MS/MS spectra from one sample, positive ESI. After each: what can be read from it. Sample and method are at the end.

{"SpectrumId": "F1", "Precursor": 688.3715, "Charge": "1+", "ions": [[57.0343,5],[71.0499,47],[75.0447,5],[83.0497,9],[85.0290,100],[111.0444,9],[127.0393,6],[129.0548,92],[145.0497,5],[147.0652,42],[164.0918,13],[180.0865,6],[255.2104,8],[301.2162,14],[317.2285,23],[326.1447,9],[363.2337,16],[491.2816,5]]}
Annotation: Small ions: 129.0548 C6H9O3+, 127.0393 C6H7O3+, 111.0444 C6H7O2+, 85.0290 C4H5O2+, 83.0497 C5H7O+, 75.0447 C3H7O2+, 71.0499 C4H7O+. Tentative formulas, best first: C37H54NO11+ (score 0.12, explains 94%). It comes off at 5.6 min.

{"SpectrumId": "F2", "Precursor": 753.3303, "Charge": "1+", "ions": [[289.0523,2,"C9H14NaO9+"],[417.2096,15,"C18H34NaO9+"],[505.2791,6],[547.2905,6],[573.2638,2],[591.2771,20,"C29H44NaO11+"],[693.3093,35,"C33H50NaO14+ (loss of C2H4O2)"],[709.3418,2,"C34H54NaO14+ (loss of CO2)"],[753.3281,100,"precursor"]]}
Annotation: C35H54NaO16+; most likely C35H54O16 as [M+Na]+. No structure assigned. Estimated probability 0.71. It comes off at 5.8 min.

{"SpectrumId": "F3", "Precursor": 607.2751, "Charge": "1+", "ions": [[95.0860,9,"C7H11+"],[97.0654,7,"C6H9O+"],[99.0445,22,"C5H7O2+"],[121.0650,19,"C8H9O+"],[139.0753,10,"C8H11O2+"],[143.0705,7,"C7H11O3+"],[147.1167,10,"C11H15+"],[161.0597,10,"C10H9O2+"],[169.1010,8,"C13H13+"],[173.0600,7,"C11H9O2+"],[175.1118,17,"C12H15O+"],[189.1274,16,"C13H17O+"],[193.1224,33,"C12H17O2+"],[199.0755,35,"C13H11O2+"],[199.1117,11,"C14H15O+"],[207.1380,15,"C13H19O2+"],[211.1330,23,"C12H19O3+"],[213.0909,19,"C14H13O2+"],[217.0873,22],[217.1222,67,"C14H17O2+"],[229.1430,6,"C12H21O4+"],[231.1015,16,"C14H15O3+"],[235.1328,60,"C14H19O3+"],[241.0858,45,"C15H13O3+"],[253.1434,49,"C14H21O4+"],[259.0965,49,"C15H15O4+"],[277.1071,100,"C15H17O5+"],[319.1180,11,"C17H19O6+"]]}
Annotation: Best ion formula, uncertain: C31H43O12+. Estimated probability 0.54. It comes off at 5.6 min.

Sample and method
Organism: Stokesia
Acquired on: Orbitrap Fusion
Study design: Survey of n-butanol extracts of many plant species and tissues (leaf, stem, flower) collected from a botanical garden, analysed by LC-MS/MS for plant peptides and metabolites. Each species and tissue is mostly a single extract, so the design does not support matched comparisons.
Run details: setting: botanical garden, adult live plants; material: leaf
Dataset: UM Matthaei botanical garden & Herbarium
